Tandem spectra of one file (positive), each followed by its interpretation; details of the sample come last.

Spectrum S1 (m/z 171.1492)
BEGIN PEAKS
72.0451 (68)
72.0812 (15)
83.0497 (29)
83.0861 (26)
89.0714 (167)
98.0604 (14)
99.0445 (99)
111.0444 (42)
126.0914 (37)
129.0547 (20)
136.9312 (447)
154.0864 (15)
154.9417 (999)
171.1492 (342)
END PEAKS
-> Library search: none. No formula scored well. Fragments with one fitting formula: 89.0714 C3H9N2O+, 72.0451 C3H6NO+. Retention 4.0 min.

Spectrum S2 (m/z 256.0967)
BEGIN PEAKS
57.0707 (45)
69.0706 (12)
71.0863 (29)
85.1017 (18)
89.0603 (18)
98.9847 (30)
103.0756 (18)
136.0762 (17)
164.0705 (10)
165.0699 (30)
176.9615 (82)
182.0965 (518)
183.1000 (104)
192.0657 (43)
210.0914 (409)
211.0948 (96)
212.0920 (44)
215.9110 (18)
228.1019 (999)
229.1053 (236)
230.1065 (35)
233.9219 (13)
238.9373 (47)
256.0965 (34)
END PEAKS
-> Tentative composition C15H14NO3+. Retention 4.0 min.
Assigned peaks: m/z 256.0965 precursor | m/z 228.1019 C14H14NO2+ | m/z 210.0914 C14H12NO+ | m/z 192.0657 C10H10NO3+ | m/z 182.0965 C13H12N+

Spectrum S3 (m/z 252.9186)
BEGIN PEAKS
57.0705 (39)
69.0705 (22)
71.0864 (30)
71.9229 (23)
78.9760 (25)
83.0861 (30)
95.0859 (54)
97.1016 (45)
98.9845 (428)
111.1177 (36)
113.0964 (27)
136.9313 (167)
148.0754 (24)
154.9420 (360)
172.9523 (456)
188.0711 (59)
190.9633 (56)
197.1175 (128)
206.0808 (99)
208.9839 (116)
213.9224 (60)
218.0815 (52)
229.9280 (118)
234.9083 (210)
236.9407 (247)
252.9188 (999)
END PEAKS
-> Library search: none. No formula scored well. Retention 4.0 min.

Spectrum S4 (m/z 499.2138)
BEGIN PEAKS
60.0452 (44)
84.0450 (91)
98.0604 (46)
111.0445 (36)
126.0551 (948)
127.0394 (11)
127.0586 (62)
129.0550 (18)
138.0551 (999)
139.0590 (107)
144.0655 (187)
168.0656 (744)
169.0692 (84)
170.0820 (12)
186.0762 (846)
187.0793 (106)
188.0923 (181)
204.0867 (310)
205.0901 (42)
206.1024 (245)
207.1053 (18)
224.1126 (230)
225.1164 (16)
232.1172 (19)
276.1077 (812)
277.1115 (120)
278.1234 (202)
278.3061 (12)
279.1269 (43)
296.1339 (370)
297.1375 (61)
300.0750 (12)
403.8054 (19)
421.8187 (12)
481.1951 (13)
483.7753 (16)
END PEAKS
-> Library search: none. No formula scored well. Fragments with one fitting formula: 168.0656 C8H10NO3+, 144.0655 C6H10NO3+, 138.0551 C7H8NO2+, 126.0551 C6H8NO2+, 84.0450 C4H6NO+. Retention 4.0 min.

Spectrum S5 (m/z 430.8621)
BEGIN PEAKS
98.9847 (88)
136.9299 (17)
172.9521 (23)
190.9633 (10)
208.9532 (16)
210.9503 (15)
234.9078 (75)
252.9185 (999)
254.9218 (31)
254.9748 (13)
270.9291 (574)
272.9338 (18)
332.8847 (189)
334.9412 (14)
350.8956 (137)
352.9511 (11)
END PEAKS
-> Likely inorganic or metal-containing ion. Retention 4.0 min.

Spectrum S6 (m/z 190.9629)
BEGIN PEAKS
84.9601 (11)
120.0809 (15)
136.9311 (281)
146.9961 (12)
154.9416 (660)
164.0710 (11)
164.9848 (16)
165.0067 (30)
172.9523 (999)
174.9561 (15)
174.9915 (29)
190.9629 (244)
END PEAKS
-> Likely inorganic or metal-containing ion. Retention 4.0 min.

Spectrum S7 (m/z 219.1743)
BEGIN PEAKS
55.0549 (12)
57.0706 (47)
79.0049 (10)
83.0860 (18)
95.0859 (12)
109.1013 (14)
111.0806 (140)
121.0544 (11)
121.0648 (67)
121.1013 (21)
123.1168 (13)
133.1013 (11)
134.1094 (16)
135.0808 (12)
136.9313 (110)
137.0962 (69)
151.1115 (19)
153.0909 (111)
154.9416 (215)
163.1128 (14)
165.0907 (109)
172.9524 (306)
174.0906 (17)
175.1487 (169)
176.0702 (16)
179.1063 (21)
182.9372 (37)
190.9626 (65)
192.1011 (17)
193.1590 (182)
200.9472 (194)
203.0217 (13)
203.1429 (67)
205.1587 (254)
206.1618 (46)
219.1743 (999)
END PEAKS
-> Composition C15H23O+; not identified further. Retention 4.0 min.

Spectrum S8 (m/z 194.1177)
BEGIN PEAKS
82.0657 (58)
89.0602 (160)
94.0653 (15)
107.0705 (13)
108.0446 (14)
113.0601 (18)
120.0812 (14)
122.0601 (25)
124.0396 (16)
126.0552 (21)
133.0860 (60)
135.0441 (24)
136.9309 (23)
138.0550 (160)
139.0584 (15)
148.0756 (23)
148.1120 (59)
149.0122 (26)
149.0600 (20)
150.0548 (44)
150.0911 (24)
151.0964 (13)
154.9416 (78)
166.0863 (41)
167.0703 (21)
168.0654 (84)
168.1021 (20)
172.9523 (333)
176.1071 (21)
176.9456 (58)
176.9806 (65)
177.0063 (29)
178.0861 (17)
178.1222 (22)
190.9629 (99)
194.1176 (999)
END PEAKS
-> Ion C11H16NO2+, likely [M+H]+ of C11H15NO2; structure open. Retention 4.1 min.

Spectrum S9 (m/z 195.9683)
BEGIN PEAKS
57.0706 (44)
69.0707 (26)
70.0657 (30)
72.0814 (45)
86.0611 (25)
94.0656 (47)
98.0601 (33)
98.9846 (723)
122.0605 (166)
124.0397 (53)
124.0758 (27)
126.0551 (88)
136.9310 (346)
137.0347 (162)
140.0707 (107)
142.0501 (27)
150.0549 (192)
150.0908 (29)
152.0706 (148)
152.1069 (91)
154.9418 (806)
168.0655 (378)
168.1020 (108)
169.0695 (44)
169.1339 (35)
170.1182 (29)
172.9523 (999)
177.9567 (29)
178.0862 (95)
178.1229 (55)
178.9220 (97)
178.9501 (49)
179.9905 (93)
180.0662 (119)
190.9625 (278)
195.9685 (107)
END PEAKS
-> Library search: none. No formula scored well. Retention 4.1 min.

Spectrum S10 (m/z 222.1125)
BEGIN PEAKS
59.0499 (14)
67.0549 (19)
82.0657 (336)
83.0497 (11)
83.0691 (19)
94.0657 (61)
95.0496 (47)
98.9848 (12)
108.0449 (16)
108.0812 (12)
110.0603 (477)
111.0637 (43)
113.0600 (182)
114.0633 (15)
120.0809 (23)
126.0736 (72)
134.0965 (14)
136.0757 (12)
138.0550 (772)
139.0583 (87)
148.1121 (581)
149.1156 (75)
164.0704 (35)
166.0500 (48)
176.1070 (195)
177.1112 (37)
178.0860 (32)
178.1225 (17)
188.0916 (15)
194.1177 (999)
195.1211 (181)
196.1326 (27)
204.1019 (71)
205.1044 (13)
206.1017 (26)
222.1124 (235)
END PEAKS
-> Ion C12H16NO3+, likely [M+H]+ of C12H15NO3; structure open. Retention 4.1 min.
Assigned peaks: m/z 222.1124 precursor | m/z 204.1019 C12H14NO2+ | m/z 194.1177 C11H16NO2+ | m/z 176.1070 C11H14NO+ | m/z 166.0500 C8H8NO3+ | m/z 148.1121 C10H14N+ | m/z 138.0550 C7H8NO2+ | m/z 113.0600 C6H9O2+ | m/z 110.0603 C6H8NO+ | m/z 95.0496 C6H7O+ | m/z 94.0657 C6H8N+ | m/z 82.0657 C5H8N+

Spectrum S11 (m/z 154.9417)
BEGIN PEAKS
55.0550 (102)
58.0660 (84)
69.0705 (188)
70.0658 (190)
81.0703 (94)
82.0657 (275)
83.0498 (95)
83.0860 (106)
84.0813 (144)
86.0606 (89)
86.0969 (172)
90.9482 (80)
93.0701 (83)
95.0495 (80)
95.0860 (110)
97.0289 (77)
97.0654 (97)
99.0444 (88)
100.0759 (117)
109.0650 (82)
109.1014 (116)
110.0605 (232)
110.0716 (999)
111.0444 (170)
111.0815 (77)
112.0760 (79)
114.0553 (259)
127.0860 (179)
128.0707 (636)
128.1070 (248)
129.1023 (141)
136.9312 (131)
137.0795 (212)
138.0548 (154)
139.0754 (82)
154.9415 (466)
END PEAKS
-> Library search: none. No formula scored well. Neutral losses: H2O to 136.9312. Retention 4.1 min.

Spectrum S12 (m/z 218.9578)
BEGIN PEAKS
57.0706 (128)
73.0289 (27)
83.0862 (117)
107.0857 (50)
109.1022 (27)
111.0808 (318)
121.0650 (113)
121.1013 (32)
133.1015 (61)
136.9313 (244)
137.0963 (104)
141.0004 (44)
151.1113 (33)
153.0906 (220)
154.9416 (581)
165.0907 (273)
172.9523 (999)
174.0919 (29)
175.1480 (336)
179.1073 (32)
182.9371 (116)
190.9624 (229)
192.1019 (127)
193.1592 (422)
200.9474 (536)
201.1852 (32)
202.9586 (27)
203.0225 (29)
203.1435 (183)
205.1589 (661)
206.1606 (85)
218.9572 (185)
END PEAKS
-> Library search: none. No formula scored well. Neutral losses: CO to 190.9624. Retention 4.1 min.

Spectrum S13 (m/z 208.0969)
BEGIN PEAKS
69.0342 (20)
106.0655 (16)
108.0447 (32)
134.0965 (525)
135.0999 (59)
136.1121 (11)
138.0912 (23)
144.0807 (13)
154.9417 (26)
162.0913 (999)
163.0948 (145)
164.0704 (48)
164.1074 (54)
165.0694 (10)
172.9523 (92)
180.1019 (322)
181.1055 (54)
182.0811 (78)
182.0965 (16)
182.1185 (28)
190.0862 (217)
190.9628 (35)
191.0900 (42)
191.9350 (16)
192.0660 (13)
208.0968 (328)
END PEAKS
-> Ion C11H14NO3+, likely [M+H]+ of C11H13NO3; structure open. Retention 4.1 min.
Assigned peaks: m/z 208.0968 precursor | m/z 190.0862 C11H12NO2+ | m/z 182.0811 C9H12NO3+ | m/z 180.1019 C10H14NO2+ | m/z 164.1074 C10H14NO+ | m/z 164.0704 C9H10NO2+ | m/z 162.0913 C10H12NO+ | m/z 134.0965 C9H12N+

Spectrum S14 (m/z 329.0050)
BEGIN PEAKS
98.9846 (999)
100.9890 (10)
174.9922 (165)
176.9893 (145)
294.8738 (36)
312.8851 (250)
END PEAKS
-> Tentatively sultiame, NS(=O)(=O)c1ccc(N2CCCCS2(=O)=O)cc1 or a related isomer (C10H14N2O4S2, [M+K]+). Retention 4.1 min.
Assigned peaks: m/z 176.9893 C6H6KN2S+ | m/z 98.9846 C2H4KO2+
Candidates for C10H14N2O4S2 [M+K]+, with the chance of each: sultiame, NS(=O)(=O)c1ccc(N2CCCCS2(=O)=O)cc1, p=41% | none of these, p=59%

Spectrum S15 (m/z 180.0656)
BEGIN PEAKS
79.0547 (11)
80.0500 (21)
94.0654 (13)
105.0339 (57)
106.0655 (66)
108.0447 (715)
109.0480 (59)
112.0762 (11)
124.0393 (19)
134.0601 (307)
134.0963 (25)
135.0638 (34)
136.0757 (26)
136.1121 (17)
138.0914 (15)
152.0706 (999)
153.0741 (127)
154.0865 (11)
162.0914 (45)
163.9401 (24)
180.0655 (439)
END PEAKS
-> Ion C9H10NO3+, likely [M+H]+ of C9H9NO3; structure open. Retention 4.1 min.
Assigned peaks: m/z 180.0655 precursor | m/z 152.0706 C8H10NO2+ | m/z 134.0601 C8H8NO+ | m/z 108.0447 C6H6NO+ | m/z 106.0655 C7H8N+ | m/z 105.0339 C7H5O+

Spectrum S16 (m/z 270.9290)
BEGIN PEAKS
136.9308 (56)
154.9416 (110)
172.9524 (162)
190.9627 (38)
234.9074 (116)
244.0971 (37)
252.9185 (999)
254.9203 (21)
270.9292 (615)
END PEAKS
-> Likely inorganic or metal-containing ion. Retention 4.1 min.

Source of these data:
Organism or sample type: Clostridium difficile
Mass spectrometer: UHPLC dionex 3000- qExactive Focus
Genotype: csfV ΔpgdA ΔpgdB triple mutant
Time: 6 h exponential growth
Strain: 630Δerm
Material: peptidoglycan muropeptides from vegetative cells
Medium: sporulation medium
Title: 2020 LCMS CdifficilePGs deacetylation
MassIVE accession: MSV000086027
